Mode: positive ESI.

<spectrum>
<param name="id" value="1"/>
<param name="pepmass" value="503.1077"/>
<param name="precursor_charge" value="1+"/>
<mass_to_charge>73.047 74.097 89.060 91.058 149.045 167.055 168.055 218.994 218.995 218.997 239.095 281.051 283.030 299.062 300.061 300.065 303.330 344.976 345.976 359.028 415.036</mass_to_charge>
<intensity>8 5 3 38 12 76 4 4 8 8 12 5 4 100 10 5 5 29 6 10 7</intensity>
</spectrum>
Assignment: Reads as siloxane background ion. Estimated probability 0.95. Observed at 725 s.

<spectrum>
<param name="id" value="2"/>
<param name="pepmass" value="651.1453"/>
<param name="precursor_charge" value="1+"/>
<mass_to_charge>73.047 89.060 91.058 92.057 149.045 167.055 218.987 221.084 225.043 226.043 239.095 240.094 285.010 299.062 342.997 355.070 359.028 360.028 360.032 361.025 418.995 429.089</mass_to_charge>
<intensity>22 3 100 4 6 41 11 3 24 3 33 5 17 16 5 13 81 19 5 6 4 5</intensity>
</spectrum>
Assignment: Reads as siloxane background ion. Estimated probability 0.95. Observed at 732 s.

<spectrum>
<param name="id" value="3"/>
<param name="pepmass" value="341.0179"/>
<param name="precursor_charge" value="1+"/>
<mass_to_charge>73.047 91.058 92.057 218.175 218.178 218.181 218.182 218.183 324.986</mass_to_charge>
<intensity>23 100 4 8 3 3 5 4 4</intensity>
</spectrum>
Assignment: Tentative formulas, best first: C14H14ClN2O2S2+ 0.08. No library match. Observed at 734 s.

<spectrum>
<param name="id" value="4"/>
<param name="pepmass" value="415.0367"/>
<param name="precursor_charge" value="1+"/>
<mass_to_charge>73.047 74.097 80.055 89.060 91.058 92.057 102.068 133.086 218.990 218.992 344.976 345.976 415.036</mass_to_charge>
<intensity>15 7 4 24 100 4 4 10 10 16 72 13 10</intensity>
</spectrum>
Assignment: No confident formula. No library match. Observed at 734 s.

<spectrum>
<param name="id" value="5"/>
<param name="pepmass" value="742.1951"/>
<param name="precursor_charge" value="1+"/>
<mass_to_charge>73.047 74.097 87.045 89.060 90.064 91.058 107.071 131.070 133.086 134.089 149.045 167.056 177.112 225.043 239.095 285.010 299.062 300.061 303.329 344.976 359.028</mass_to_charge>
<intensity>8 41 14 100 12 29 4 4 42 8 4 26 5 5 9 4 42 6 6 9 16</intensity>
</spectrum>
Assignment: No confident formula. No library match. Observed at 737 s.

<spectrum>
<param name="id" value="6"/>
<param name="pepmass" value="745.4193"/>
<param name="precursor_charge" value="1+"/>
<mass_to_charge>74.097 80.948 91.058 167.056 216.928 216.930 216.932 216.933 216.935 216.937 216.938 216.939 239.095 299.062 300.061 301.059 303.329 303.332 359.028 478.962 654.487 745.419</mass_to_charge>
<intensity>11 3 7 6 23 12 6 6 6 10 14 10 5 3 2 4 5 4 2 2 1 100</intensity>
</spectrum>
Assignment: Tentative composition C32H66NaO17+. Another ion of the same compound would help confirm this. Observed at 740 s.

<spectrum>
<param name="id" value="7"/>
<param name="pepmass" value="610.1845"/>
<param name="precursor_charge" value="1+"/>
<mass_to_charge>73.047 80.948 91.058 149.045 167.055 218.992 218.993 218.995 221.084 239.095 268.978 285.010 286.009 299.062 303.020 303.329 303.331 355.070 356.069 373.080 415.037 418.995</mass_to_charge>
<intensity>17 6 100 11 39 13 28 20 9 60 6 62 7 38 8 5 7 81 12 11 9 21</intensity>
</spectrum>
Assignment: Reads as siloxane background ion. Estimated probability 0.95. Observed at 740 s.

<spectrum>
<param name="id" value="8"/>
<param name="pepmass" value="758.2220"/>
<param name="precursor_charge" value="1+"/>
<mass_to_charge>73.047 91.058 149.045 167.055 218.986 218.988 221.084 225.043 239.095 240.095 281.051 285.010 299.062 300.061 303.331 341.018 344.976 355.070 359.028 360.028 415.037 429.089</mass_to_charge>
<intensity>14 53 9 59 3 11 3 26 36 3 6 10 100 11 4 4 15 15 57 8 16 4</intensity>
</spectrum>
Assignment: Reads as siloxane background ion. Estimated probability 0.95. Observed at 743 s.

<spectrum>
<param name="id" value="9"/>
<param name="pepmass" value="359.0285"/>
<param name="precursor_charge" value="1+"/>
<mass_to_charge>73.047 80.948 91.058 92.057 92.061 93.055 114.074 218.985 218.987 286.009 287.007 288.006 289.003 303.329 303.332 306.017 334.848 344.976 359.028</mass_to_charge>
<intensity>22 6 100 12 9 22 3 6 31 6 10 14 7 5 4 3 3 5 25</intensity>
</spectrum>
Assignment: Tentative formulas, best first: C14H16ClN2O3S2+ 0.11. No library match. Observed at 750 s.

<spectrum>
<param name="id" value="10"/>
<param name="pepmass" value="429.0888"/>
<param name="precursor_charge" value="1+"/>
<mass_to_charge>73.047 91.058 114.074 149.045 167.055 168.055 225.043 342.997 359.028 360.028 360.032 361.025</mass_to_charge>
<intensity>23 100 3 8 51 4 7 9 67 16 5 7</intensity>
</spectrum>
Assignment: Reads as siloxane background ion. Estimated probability 0.95. Observed at 757 s.

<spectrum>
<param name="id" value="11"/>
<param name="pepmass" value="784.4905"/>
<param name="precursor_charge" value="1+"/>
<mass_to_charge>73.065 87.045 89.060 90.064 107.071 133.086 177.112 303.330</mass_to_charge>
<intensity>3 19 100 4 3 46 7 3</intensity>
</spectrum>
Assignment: Peaks explained: 177.112 C8H17O4+, 133.086 C6H13O3+, 89.060 C4H9O2+, 87.045 C4H7O2+. Likely HO-PEG17-OH, OCCOCCOCCOCCOCCOCCOCCOCCOCCOCCOCCOCCOCCOCCOCCOCCOCCO (C34H70O18, [M+NH4]+). Class: Organooxygen compounds. Estimated probability 0.87. Observed at 762 s.
Possible structures for C34H70O18 [M+NH4]+ (probability): HO-PEG17-OH, OCCOCCOCCOCCOCCOCCOCCOCCOCCOCCOCCOCCOCCOCCOCCOCCOCCO: 87% | not listed: 13%

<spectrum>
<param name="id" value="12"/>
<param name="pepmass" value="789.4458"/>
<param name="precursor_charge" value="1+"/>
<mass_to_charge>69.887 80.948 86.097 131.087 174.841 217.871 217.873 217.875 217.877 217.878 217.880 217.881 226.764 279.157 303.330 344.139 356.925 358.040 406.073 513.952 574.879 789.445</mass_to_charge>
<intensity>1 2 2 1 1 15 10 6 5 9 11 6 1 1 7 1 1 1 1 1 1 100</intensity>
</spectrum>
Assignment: No confident formula. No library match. Observed at 764 s.

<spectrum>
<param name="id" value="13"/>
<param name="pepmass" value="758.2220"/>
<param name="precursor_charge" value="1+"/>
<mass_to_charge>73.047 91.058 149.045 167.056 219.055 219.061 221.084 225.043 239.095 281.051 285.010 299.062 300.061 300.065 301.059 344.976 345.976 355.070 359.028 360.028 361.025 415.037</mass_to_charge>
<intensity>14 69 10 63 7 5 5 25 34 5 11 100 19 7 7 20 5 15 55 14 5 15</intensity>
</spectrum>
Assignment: Reads as siloxane background ion. Estimated probability 0.95. Observed at 766 s.

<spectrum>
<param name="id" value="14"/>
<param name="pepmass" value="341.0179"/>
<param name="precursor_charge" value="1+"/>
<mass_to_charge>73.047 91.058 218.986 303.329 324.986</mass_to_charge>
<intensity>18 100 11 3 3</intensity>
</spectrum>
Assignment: Tentative formulas, best first: C14H14ClN2O2S2+ 0.30. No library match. Observed at 767 s.

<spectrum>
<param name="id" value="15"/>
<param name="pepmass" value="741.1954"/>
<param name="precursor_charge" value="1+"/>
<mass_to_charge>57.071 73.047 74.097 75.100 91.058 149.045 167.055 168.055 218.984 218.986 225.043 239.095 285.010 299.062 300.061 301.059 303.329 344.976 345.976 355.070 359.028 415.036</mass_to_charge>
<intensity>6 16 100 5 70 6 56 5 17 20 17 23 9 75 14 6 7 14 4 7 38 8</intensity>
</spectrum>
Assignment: Reads as siloxane background ion. Estimated probability 0.95. Observed at 769 s.

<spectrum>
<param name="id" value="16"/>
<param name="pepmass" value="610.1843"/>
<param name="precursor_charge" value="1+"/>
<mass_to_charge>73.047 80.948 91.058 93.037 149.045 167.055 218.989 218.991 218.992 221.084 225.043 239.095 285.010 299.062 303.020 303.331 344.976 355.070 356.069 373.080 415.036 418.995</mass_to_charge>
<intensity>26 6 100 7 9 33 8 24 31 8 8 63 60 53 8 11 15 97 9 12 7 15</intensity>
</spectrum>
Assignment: Reads as siloxane background ion. Estimated probability 0.95. Observed at 771 s.

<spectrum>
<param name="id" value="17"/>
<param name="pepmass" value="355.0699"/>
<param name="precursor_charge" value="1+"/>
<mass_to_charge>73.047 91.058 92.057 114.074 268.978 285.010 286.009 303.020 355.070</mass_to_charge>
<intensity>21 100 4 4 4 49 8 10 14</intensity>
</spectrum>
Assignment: Reads as siloxane background ion. Estimated probability 0.95. Observed at 773 s.

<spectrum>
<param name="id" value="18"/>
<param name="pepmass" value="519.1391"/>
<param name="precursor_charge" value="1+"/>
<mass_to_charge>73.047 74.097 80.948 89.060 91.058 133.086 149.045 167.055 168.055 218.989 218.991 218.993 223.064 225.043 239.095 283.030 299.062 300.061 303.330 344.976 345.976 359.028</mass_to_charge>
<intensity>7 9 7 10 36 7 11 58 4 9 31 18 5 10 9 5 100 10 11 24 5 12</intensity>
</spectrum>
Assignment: Reads as siloxane background ion. Estimated probability 0.95. Observed at 782 s.

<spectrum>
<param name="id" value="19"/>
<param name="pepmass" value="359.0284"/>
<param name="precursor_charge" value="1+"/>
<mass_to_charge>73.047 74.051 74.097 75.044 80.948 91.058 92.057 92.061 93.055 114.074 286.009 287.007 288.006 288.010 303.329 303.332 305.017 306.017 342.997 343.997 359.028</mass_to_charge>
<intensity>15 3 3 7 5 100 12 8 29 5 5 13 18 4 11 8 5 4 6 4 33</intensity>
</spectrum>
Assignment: No confident formula. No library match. Observed at 783 s.

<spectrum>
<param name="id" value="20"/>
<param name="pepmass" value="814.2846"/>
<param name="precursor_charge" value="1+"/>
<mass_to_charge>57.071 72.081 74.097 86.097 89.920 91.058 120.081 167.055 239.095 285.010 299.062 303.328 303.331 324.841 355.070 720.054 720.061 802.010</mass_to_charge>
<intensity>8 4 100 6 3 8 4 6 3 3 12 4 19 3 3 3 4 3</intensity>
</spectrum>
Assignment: No confident formula. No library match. Observed at 783 s.

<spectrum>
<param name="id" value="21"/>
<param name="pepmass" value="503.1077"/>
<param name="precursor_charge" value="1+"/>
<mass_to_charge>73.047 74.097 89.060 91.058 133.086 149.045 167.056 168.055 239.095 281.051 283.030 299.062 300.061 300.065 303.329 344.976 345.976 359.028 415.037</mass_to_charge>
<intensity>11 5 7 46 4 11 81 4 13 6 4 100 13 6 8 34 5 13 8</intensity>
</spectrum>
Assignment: Reads as siloxane background ion. Estimated probability 0.95. Observed at 788 s.

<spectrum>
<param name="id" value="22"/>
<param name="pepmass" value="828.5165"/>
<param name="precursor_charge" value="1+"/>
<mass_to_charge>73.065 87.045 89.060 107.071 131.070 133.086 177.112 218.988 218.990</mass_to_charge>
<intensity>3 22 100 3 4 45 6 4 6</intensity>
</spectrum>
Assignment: Likely OCCOCCOCCOCCOCCOCCOCCOCCOCCOCCOCCOCCOCCOCCOCCOCCOCCOCCO (C36H74O19, [M+NH4]+). Class: Organooxygen compounds. Estimated probability 0.70. Observed at 788 s.
Possible structures for C36H74O19 [M+NH4]+ (probability): OCCOCCOCCOCCOCCOCCOCCOCCOCCOCCOCCOCCOCCOCCOCCOCCOCCOCCO: 70% | not listed: 30%

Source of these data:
MS platform: Q Exactive HF
Study design: Top-down proteomics of venoms from twelve Turkish viper species. Each venom was analysed native and after reduction with TCEP to characterise venom proteoforms including disulfide-bonded ones.
Run type: blank
Study: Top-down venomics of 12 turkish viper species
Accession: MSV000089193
